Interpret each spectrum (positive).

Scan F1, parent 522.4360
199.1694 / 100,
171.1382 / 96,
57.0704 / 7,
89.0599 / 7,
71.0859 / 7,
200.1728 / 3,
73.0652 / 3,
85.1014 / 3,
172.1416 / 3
Ion formula probably C28H60NO7+. Eluted at 356 s.
Candidates for C28H56O7 [M+NH4]+, with the chance of each: CCCCCCCCCC(=O)OCCOCCOCCOCCOCCOCCCCCCCC, p=0.37; CCCCCCCCCCOCCOCCOCCOCCOCCOC(=O)CCCCCCC, p=0.10; other, p=0.53
Peaks: m/z 199.1694 C12H23O2+; m/z 171.1382 C10H19O2+; m/z 71.0859 C5H11+; m/z 57.0704 C4H9+

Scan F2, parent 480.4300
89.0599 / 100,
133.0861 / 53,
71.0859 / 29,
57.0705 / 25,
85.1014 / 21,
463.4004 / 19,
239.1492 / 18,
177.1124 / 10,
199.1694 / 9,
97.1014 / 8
Small ions: 97.1014 C7H13+, 89.0599 C4H9O2+, 85.1014 C6H13+, 71.0859 C5H11+, 57.0705 C4H9+. Commonly read as 89.0599 (polyethylene glycol unit), though other structures fit. Eluted at 357 s.

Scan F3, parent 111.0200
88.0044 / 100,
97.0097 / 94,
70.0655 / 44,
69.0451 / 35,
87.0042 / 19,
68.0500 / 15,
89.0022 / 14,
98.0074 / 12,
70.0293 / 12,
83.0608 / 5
No confident match or formula. Eluted at 357 s.

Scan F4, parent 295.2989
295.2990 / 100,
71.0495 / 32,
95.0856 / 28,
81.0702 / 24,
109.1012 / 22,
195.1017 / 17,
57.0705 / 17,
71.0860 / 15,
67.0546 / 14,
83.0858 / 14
Ion formula probably C20H39O+. Eluted at 358 s.
Peaks: m/z 295.2990 C20H39O+ (precursor); m/z 109.1012 C8H13+; m/z 95.0856 C7H11+; m/z 83.0858 C6H11+; m/z 81.0702 C6H9+; m/z 71.0860 C5H11+; m/z 71.0495 C4H7O+; m/z 67.0546 C5H7+; m/z 57.0705 C4H9+

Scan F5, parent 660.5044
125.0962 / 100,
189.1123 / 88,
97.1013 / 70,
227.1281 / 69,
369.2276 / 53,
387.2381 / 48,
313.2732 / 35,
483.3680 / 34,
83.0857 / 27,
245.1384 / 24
Ion formula probably C36H70NO9+. Eluted at 358 s.
Peaks: m/z 483.3680 C28H51O6+; m/z 387.2381 C20H35O7+; m/z 313.2732 C19H37O3+; m/z 245.1384 C12H21O5+; m/z 227.1281 C12H19O4+; m/z 189.1123 C9H17O4+; m/z 97.1013 C7H13+; m/z 83.0857 C6H11+

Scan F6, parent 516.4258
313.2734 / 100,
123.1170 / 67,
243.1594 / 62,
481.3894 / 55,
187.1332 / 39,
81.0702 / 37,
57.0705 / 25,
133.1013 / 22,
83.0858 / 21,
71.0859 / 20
Ion formula probably C29H58NO6+. Eluted at 358 s.
Peaks: m/z 481.3894 C29H53O5+; m/z 313.2734 C19H37O3+; m/z 243.1594 C13H23O4+; m/z 187.1332 C10H19O3+; m/z 123.1170 C9H15+; m/z 83.0858 C6H11+; m/z 81.0702 C6H9+; m/z 71.0859 C5H11+; m/z 57.0705 C4H9+

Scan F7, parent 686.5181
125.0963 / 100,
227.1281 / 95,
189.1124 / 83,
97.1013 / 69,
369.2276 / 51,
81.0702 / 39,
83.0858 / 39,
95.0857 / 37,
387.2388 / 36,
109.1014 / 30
Ion formula probably C38H72NO9+. Eluted at 358 s.
Peaks: m/z 387.2388 C20H35O7+; m/z 369.2276 C20H33O6+; m/z 227.1281 C12H19O4+; m/z 189.1124 C9H17O4+; m/z 109.1014 C8H13+; m/z 97.1013 C7H13+; m/z 95.0857 C7H11+; m/z 83.0858 C6H11+; m/z 81.0702 C6H9+

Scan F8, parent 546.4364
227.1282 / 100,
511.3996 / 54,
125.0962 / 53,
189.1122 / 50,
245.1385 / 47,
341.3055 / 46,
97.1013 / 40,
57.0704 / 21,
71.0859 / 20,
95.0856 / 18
Likely formula C30H56O7 ([M+NH4]+, ion C30H60NO7+). Class: Glycerolipids. Eluted at 359 s.
Peaks: m/z 511.3996 C30H55O6+; m/z 341.3055 C21H41O3+; m/z 245.1385 C12H21O5+; m/z 227.1282 C12H19O4+; m/z 189.1122 C9H17O4+; m/z 97.1013 C7H13+; m/z 95.0856 C7H11+; m/z 71.0859 C5H11+; m/z 57.0704 C4H9+

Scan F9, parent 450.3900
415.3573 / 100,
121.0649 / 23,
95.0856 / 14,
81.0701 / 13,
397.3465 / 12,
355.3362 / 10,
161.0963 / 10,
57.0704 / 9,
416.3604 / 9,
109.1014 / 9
Small ions: 109.1014 C8H13+, 95.0856 C7H11+, 81.0701 C6H9+, 57.0704 C4H9+. Eluted at 359 s.

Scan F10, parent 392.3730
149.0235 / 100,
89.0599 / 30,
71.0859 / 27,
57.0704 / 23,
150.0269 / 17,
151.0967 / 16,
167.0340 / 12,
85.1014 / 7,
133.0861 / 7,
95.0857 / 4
The ion is C22H50NO4+. Eluted at 359 s.

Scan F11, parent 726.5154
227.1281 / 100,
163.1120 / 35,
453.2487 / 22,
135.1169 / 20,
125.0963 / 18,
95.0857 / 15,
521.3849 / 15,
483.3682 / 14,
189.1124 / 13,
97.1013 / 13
Likely formula C40H68O10 ([M+NH4]+, ion C40H72NO10+). Eluted at 360 s.
Peaks: m/z 521.3849 C31H53O6+; m/z 483.3682 C28H51O6+; m/z 453.2487 C24H37O8+; m/z 227.1281 C12H19O4+; m/z 189.1124 C9H17O4+; m/z 163.1120 C11H15O+; m/z 135.1169 C10H15+; m/z 97.1013 C7H13+; m/z 95.0857 C7H11+

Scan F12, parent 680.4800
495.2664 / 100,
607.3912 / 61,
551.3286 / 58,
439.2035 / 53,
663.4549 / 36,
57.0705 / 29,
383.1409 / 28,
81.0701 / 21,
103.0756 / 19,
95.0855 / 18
Tentatively Tris(2,4-di-tert-butylphenyl)phosphate, CC(C)(C)c1ccc(OP(=O)(Oc2ccc(C(C)(C)C)cc2C(C)(C)C)Oc2ccc(C(C)(C)C)cc2C(C)(C)C)c(C(C)(C)C)c1 or a related isomer (C42H63O4P, [M+NH4]+). Eluted at 360 s.
Candidates for C42H63O4P [M+NH4]+, with the chance of each: Tris(2,4-di-tert-butylphenyl)phosphate, CC(C)(C)c1ccc(OP(=O)(Oc2ccc(C(C)(C)C)cc2C(C)(C)C)Oc2ccc(C(C)(C)C)cc2C(C)(C)C)c(C(C)(C)C)c1, p=0.45; other, p=0.55
Peaks: m/z 663.4549 C42H64O4P+; m/z 607.3912 C38H56O4P+; m/z 551.3286 C34H48O4P+; m/z 495.2664 C30H40O4P+; m/z 439.2035 C26H32O4P+; m/z 383.1409 C22H24O4P+; m/z 95.0855 C7H11+; m/z 81.0701 C6H9+; m/z 57.0705 C4H9+

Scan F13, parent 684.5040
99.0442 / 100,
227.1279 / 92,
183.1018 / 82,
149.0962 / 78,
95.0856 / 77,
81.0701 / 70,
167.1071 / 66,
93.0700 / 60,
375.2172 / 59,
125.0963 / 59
Small ions: 95.0856 C7H11+, 93.0700 C7H9+, 81.0701 C6H9+. Ranked ion formulas (unconfirmed): C38H70NO9+ (100% of fragment height). Eluted at 360 s.

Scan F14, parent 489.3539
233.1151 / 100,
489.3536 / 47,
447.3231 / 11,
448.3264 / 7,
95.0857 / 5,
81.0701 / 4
Ion formula probably C28H50NaO5+. Eluted at 361 s.
Peaks: m/z 489.3536 C28H50NaO5+ (precursor); m/z 233.1151 C12H18NaO3+; m/z 95.0857 C7H11+

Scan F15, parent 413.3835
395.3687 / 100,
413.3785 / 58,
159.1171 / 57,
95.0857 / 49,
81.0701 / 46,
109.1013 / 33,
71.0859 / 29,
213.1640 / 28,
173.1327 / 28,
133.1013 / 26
Small ions: 173.1327 C13H17+, 159.1171 C12H15+, 109.1013 C8H13+, 95.0857 C7H11+, 81.0701 C6H9+, 71.0859 C5H11+. Eluted at 361 s.

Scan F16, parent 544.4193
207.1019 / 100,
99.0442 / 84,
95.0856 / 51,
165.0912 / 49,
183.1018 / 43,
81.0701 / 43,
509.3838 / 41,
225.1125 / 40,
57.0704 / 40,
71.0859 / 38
Likely formula C30H54O7 ([M+NH4]+, ion C30H58NO7+). Eluted at 361 s.
Peaks: m/z 509.3838 C30H53O6+; m/z 225.1125 C12H17O4+; m/z 207.1019 C12H15O3+; m/z 183.1018 C10H15O3+; m/z 165.0912 C10H13O2+; m/z 99.0442 C5H7O2+; m/z 95.0856 C7H11+; m/z 81.0701 C6H9+; m/z 71.0859 C5H11+; m/z 57.0704 C4H9+

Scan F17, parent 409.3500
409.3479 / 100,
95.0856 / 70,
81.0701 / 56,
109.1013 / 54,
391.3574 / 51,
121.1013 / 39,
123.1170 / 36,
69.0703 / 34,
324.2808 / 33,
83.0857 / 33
Small ions: 123.1170 C9H15+, 109.1013 C8H13+, 95.0856 C7H11+, 83.0857 C6H11+, 81.0701 C6H9+, 69.0703 C5H9+. Eluted at 362 s.

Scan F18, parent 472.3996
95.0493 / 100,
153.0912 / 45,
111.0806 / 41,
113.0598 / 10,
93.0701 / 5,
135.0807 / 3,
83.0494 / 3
Likely formula C27H50O5 ([M+NH4]+, ion C27H54NO5+). This scan alone may not settle the call. Eluted at 362 s.
Peaks: m/z 153.0912 C9H13O2+; m/z 113.0598 C6H9O2+; m/z 111.0806 C7H11O+; m/z 95.0493 C6H7O+; m/z 93.0701 C7H9+

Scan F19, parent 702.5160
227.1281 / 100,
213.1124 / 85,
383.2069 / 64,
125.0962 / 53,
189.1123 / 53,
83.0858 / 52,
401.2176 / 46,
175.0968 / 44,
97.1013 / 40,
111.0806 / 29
Ion formula probably C38H72NO10+. Eluted at 363 s.
Peaks: m/z 401.2176 C20H33O8+; m/z 383.2069 C20H31O7+; m/z 227.1281 C12H19O4+; m/z 213.1124 C11H17O4+; m/z 189.1123 C9H17O4+; m/z 175.0968 C8H15O4+; m/z 111.0806 C7H11O+; m/z 97.1013 C7H13+; m/z 83.0858 C6H11+

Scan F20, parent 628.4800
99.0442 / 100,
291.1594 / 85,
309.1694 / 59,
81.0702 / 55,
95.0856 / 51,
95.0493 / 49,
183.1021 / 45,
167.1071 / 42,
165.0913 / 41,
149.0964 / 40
Ion formula probably C35H66NO8+. Eluted at 363 s.
Peaks: m/z 309.1694 C17H25O5+; m/z 291.1594 C17H23O4+; m/z 183.1021 C10H15O3+; m/z 167.1071 C10H15O2+; m/z 165.0913 C10H13O2+; m/z 149.0964 C10H13O+; m/z 99.0442 C5H7O2+; m/z 95.0856 C7H11+; m/z 95.0493 C6H7O+; m/z 81.0702 C6H9+

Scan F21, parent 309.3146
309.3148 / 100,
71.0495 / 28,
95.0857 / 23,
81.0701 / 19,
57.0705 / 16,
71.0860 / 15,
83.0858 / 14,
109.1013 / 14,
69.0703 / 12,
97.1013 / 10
Tentatively the lipid FOH 21:2 (C21H40O, [M+H]+). Eluted at 364 s.
Peaks: m/z 309.3148 C21H41O+ (precursor); m/z 109.1013 C8H13+; m/z 97.1013 C7H13+; m/z 95.0857 C7H11+; m/z 83.0858 C6H11+; m/z 81.0701 C6H9+; m/z 71.0860 C5H11+; m/z 71.0495 C4H7O+; m/z 69.0703 C5H9+; m/z 57.0705 C4H9+

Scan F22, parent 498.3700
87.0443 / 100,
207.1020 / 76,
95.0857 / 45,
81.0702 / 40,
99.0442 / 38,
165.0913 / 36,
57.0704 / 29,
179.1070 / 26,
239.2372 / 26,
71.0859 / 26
Small ions: 95.0857 C7H11+, 87.0443 C4H7O2+, 81.0702 C6H9+, 71.0859 C5H11+, 57.0704 C4H9+. Ranked ion formulas (unconfirmed): C28H53NO4P+ (100% of fragment height). Eluted at 364 s.

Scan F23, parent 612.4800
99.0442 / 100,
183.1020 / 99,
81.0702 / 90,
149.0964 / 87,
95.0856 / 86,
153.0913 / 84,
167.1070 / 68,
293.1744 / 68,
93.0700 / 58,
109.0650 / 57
Ion formula probably C35H66NO7+. Eluted at 365 s.
Peaks: m/z 293.1744 C17H25O4+; m/z 183.1020 C10H15O3+; m/z 167.1070 C10H15O2+; m/z 153.0913 C9H13O2+; m/z 149.0964 C10H13O+; m/z 109.0650 C7H9O+; m/z 99.0442 C5H7O2+; m/z 95.0856 C7H11+; m/z 93.0700 C7H9+; m/z 81.0702 C6H9+

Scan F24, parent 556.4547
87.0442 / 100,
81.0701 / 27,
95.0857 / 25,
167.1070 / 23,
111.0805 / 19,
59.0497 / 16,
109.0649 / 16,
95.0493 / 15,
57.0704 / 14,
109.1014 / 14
Likely formula C32H58O6 ([M+NH4]+, ion C32H62NO6+). This scan alone may not settle the call. Eluted at 365 s.
Peaks: m/z 167.1070 C10H15O2+; m/z 111.0805 C7H11O+; m/z 109.1014 C8H13+; m/z 109.0649 C7H9O+; m/z 95.0857 C7H11+; m/z 95.0493 C6H7O+; m/z 87.0442 C4H7O2+; m/z 81.0701 C6H9+; m/z 59.0497 C3H7O+; m/z 57.0704 C4H9+

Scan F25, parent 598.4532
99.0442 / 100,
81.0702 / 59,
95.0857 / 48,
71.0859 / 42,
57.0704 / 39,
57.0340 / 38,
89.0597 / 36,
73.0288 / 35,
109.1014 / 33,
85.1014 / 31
Ion formula probably C30H64NO10+. Eluted at 366 s.
Peaks: m/z 109.1014 C8H13+; m/z 99.0442 C5H7O2+; m/z 95.0857 C7H11+; m/z 89.0597 C4H9O2+; m/z 85.1014 C6H13+; m/z 81.0702 C6H9+; m/z 73.0288 C3H5O2+; m/z 71.0859 C5H11+; m/z 57.0704 C4H9+; m/z 57.0340 C3H5O+

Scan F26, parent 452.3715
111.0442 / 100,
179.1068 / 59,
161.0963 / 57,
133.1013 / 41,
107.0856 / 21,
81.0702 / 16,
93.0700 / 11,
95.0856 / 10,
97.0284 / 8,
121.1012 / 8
Ion formula probably C27H50NO4+. Eluted at 366 s.
Peaks: m/z 179.1068 C11H15O2+; m/z 161.0963 C11H13O+; m/z 111.0442 C6H7O2+; m/z 107.0856 C8H11+; m/z 97.0284 C5H5O2+; m/z 95.0856 C7H11+; m/z 93.0700 C7H9+; m/z 81.0702 C6H9+

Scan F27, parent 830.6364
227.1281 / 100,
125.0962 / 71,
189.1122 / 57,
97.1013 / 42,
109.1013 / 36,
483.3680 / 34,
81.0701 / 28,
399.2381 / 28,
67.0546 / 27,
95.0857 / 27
Likely formula C46H84O11 ([M+NH4]+, ion C46H88NO11+). Eluted at 366 s.
Peaks: m/z 483.3680 C28H51O6+; m/z 399.2381 C21H35O7+; m/z 227.1281 C12H19O4+; m/z 189.1122 C9H17O4+; m/z 109.1013 C8H13+; m/z 97.1013 C7H13+; m/z 95.0857 C7H11+; m/z 81.0701 C6H9+; m/z 67.0546 C5H7+

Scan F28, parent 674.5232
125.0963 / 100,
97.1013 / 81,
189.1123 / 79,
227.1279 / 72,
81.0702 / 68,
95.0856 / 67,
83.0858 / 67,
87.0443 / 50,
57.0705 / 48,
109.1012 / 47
Ion formula probably C37H72NO9+. Eluted at 366 s.
Peaks: m/z 227.1279 C12H19O4+; m/z 189.1123 C9H17O4+; m/z 109.1012 C8H13+; m/z 97.1013 C7H13+; m/z 95.0856 C7H11+; m/z 87.0443 C4H7O2+; m/z 83.0858 C6H11+; m/z 81.0702 C6H9+; m/z 57.0705 C4H9+

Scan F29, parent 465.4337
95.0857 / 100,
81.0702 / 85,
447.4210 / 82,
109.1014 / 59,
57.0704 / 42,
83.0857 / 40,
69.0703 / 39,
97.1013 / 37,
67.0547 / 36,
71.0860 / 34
Ion formula probably C30H57O3+. This scan alone may not settle the call. Eluted at 367 s.
Peaks: m/z 447.4210 C30H55O2+; m/z 109.1014 C8H13+; m/z 97.1013 C7H13+; m/z 95.0857 C7H11+; m/z 83.0857 C6H11+; m/z 81.0702 C6H9+; m/z 71.0860 C5H11+; m/z 69.0703 C5H9+; m/z 67.0547 C5H7+; m/z 57.0704 C4H9+

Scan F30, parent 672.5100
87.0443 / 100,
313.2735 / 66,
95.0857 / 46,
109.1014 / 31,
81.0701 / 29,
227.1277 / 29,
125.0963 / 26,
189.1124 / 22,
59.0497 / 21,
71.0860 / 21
Small ions: 109.1014 C8H13+, 95.0857 C7H11+, 87.0443 C4H7O2+, 81.0701 C6H9+, 71.0860 C5H11+, 59.0497 C3H7O+. Eluted at 367 s.

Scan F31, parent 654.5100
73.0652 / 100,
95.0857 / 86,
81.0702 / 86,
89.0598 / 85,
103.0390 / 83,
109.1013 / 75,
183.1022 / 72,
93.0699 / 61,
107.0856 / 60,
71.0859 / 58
Tentatively CCCCCCCCCCCCCCCCCCOCCOCCOCCOCCOCCOCCOCCOCC(=O)O or a related isomer (C34H68O10, [M+NH4]+). This scan alone may not settle the call. Eluted at 367 s.
Candidates for C34H68O10 [M+NH4]+, with the chance of each: CCCCCCCCCCCCCCCCCCOCCOCCOCCOCCOCCOCCOCCOCC(=O)O, p=0.51; other, p=0.49
Peaks: m/z 183.1022 C10H15O3+; m/z 109.1013 C8H13+; m/z 107.0856 C8H11+; m/z 103.0390 C4H7O3+; m/z 95.0857 C7H11+; m/z 93.0699 C7H9+; m/z 81.0702 C6H9+; m/z 73.0652 C4H9O+; m/z 71.0859 C5H11+

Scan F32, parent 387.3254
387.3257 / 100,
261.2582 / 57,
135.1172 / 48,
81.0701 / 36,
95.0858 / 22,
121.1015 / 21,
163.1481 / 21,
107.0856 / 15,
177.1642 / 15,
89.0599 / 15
Ion formula probably C26H43O2+. Eluted at 367 s.
Peaks: m/z 387.3257 C26H43O2+ (precursor); m/z 261.2582 C19H33+; m/z 177.1642 C13H21+; m/z 163.1481 C12H19+; m/z 135.1172 C10H15+; m/z 107.0856 C8H11+; m/z 95.0858 C7H11+; m/z 81.0701 C6H9+

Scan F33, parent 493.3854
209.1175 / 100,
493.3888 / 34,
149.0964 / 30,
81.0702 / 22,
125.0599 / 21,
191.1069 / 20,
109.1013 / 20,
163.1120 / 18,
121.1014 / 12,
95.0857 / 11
Small ions: 109.1013 C8H13+, 95.0857 C7H11+, 81.0702 C6H9+. Ranked ion formulas (unconfirmed): C30H53O5+ (100% of fragment height). Eluted at 368 s.

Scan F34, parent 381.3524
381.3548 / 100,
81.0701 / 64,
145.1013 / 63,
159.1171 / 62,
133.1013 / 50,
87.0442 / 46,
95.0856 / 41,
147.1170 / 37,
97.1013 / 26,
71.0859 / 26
Likely formula C28H48O2 ([M+H-2H2O]+, ion C28H45+). Class: Steroids and steroid derivatives. Eluted at 368 s.
Peaks: m/z 381.3548 C28H45+ (precursor); m/z 159.1171 C12H15+; m/z 147.1170 C11H15+; m/z 145.1013 C11H13+; m/z 97.1013 C7H13+; m/z 95.0856 C7H11+; m/z 81.0701 C6H9+; m/z 71.0859 C5H11+

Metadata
Species: Homo sapiens
Mass spectrometer: Q Exactive
Method: C18 positive ESI, Q Exactive
Clinical group: healthy
Material: oral cavity
Extract: ethanol-water (9:1)
Study: Amerindians UrbanizationGradient
Tags: feces, urine, skin, urban
